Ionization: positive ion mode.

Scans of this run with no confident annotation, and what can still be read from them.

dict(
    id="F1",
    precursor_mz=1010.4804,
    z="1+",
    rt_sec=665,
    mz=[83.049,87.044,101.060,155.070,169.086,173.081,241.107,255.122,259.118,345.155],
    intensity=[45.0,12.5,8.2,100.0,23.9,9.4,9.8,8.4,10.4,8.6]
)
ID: Small ions: 155.070 C8H11O3+, 101.060 C5H9O2+, 87.044 C4H7O2+, 83.049 C5H7O+.

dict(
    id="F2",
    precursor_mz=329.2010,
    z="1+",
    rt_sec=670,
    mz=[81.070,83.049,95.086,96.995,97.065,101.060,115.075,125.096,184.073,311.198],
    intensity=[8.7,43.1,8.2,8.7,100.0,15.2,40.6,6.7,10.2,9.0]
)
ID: Small ions: 125.096 C8H13O+, 115.075 C6H11O2+, 101.060 C5H9O2+, 97.065 C6H9O+, 95.086 C7H11+, 83.049 C5H7O+, 81.070 C6H9+.

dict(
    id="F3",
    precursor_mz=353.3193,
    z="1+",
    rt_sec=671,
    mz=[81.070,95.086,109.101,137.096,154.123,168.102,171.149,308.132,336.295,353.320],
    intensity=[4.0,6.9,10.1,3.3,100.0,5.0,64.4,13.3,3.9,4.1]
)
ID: Small ions: 109.101 C8H13+, 95.086 C7H11+.
